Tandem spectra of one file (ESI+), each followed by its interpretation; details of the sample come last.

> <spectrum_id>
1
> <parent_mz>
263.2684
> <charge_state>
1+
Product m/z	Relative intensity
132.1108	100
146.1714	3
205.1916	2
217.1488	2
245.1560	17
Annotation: Tentative composition C14H35N2O2+. A better scan would help confirm this. Much of the strong signal is not assigned to this ion. RT = 15.5 min

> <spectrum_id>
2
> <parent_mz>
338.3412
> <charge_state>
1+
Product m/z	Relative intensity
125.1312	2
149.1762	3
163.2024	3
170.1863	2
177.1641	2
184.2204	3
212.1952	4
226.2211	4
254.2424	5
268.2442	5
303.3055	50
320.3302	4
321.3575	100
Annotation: Ion formula C22H44NO+; adduct and structure open. A better scan would help confirm this. Much of the strong signal is not assigned to this ion. RT = 15.6 min

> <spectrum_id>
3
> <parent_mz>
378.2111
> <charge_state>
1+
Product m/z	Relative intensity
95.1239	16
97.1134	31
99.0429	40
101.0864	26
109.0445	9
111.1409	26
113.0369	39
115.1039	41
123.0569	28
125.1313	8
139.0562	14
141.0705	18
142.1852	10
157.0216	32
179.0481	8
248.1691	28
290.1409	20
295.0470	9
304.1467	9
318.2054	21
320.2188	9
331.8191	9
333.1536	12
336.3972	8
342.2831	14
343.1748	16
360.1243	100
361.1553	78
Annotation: Neutral losses: H2O + NH3 to 343.1748, C2H7N to 333.1536. RT = 15.7 min

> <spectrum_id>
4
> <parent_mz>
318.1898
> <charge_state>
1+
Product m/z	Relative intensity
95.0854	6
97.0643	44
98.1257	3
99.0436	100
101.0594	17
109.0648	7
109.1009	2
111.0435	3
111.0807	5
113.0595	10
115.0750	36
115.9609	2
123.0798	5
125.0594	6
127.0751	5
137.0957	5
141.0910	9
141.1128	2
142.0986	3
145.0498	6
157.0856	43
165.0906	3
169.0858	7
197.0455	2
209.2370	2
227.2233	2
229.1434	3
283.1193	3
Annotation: Fragments: 99.0436 C5H7O2+, 97.0643 C6H9O+. Likely formula C15H24O6 ([M+NH4]+, ion C15H28NO6+). Confidence 0.87. RT = 15.7 min.
Structure candidates for C15H24O6 [M+NH4]+, most likely first: 11% CC=COC1C(C2COC(C)(C)O2)OC2OC(C)(C)OC21 | 89% none of these

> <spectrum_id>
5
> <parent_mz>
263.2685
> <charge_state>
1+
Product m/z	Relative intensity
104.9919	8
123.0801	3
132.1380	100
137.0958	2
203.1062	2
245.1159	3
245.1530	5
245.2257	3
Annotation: Tentative composition C14H35N2O2+. Confidence 0.74. RT = 15.7 min

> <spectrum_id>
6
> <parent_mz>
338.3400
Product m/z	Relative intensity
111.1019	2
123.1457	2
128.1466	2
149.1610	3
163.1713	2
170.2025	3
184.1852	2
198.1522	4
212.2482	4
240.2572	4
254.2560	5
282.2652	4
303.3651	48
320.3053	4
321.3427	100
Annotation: Ion formula C22H44NO+; adduct and structure open. A better scan would help confirm this. Much of the strong signal is not assigned to this ion. RT = 15.8 min

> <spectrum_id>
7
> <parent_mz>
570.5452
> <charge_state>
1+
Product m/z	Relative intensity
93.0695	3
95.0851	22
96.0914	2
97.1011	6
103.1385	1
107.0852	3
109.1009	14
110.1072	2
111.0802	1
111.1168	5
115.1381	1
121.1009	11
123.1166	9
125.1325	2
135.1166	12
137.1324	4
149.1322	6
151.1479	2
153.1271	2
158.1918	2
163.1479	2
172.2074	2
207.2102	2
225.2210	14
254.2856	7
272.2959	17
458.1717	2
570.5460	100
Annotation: Fragments with one fitting formula: 149.1322 C11H17+, 135.1166 C10H15+, 123.1166 C9H15+, 121.1009 C9H13+, 111.1168 C8H15+, 109.1009 C8H13+, 97.1011 C7H13+, 95.0851 C7H11+. RT = 15.8 min

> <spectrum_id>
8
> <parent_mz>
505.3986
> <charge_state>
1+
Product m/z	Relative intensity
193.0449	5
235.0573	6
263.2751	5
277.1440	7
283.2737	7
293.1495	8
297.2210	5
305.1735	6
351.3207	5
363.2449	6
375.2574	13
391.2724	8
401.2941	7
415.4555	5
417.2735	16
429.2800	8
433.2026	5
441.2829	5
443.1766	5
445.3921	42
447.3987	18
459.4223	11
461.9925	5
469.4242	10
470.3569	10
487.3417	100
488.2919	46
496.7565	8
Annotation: Tentative composition C30H53N2O4+. A better scan would help confirm this. RT = 15.9 min

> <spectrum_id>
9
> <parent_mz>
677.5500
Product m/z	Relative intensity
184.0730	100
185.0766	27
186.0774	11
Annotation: Likely inorganic or metal-containing ion. A better scan would help confirm this. Confidence 0.65. RT = 15.9 min

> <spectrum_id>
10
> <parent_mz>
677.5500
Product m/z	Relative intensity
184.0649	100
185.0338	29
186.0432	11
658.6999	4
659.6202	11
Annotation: Likely inorganic or metal-containing ion. A better scan would help confirm this. Confidence 0.78. RT = 16.0 min

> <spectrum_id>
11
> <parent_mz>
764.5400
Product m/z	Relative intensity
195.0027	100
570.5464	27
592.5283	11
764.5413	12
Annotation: Tentative composition C40H79NO10P+. A better scan would help confirm this. RT = 16.0 min

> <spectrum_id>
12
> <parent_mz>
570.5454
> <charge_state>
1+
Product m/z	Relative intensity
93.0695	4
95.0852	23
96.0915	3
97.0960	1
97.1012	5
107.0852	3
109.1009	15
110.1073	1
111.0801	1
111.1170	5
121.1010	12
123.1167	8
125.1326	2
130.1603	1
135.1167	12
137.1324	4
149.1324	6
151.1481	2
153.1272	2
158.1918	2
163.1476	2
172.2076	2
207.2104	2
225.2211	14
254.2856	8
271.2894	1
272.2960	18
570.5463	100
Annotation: Fragments with one fitting formula: 149.1324 C11H17+, 135.1167 C10H15+, 123.1167 C9H15+, 121.1010 C9H13+, 111.1170 C8H15+, 109.1009 C8H13+, 97.1012 C7H13+, 95.0852 C7H11+. RT = 16.0 min

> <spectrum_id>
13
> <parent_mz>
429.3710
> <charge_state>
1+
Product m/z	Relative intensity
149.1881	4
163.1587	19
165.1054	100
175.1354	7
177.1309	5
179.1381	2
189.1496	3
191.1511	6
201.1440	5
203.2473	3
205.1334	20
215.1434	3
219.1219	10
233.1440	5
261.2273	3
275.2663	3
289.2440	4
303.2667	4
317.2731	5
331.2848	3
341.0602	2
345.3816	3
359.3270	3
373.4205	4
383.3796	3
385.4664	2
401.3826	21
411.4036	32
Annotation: Ion formula C29H49O2+; adduct and structure open. A better scan would help confirm this. Much of the strong signal is not assigned to this ion. RT = 16.0 min

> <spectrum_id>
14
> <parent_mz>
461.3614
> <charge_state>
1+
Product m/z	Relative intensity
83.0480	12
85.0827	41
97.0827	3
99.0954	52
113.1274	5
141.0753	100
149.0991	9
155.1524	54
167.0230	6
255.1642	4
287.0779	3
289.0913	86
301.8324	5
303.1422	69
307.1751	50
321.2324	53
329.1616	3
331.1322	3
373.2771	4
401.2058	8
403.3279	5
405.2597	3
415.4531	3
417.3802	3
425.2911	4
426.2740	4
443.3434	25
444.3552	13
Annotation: Tentative composition C29H49O4+. A better scan would help confirm this. Much of the strong signal is not assigned to this ion. RT = 16.2 min

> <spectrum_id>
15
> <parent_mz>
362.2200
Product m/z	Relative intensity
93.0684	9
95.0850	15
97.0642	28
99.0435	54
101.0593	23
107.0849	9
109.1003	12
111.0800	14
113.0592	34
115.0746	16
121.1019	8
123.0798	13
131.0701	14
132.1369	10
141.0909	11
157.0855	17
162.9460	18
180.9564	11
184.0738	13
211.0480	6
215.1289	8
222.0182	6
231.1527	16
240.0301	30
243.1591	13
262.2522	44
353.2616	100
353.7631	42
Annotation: Fragments with one fitting formula: 157.0855 C8H13O3+, 141.0909 C8H13O2+, 131.0701 C6H11O3+, 113.0592 C6H9O2+, 111.0800 C7H11O+, 109.1003 C8H13+, 101.0593 C5H9O2+, 95.0850 C7H11+. RT = 16.4 min

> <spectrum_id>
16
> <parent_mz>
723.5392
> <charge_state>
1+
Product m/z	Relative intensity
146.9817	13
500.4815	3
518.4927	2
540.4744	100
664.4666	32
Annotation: Fragments: 664.4666 C36H68NNaO6P+, 146.9817 C2H5NaO4P+. A weak lead: SM 34:2;O2, C39H77N2O6P, [M+Na]+. Confidence 0.54. RT = 16.5 min

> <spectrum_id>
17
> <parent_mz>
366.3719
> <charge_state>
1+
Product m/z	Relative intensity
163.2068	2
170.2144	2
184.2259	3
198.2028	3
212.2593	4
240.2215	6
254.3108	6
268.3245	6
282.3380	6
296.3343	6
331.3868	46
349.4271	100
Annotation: Ion formula C24H48NO+; adduct and structure open. A better scan would help confirm this. Much of the strong signal is not assigned to this ion. RT = 16.6 min

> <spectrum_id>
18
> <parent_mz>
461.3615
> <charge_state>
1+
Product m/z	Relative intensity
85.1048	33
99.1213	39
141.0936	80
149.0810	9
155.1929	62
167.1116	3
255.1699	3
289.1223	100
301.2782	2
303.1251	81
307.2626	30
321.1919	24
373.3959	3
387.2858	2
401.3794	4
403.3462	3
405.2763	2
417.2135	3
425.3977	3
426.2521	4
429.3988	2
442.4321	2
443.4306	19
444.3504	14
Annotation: Ion formula C29H49O4+; adduct and structure open. A better scan would help confirm this. Much of the strong signal is not assigned to this ion. RT = 16.6 min

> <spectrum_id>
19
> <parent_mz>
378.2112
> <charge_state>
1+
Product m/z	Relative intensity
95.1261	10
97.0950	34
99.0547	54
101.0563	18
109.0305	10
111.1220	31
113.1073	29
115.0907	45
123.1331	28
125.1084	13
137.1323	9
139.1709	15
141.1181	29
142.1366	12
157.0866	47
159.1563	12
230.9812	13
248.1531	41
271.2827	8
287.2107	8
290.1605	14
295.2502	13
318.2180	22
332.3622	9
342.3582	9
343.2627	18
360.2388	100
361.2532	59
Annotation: Fragments with one fitting formula: 137.1323 C10H17+, 113.1073 C6H13N2+, 99.0547 C4H7N2O+. RT = 16.6 min

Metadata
Sample origin: Homo sapiens
Instrument: LTQ Velos ETD
Method: LC-MS/MS lipidomics, positive mode
Material: blood plasma
Title: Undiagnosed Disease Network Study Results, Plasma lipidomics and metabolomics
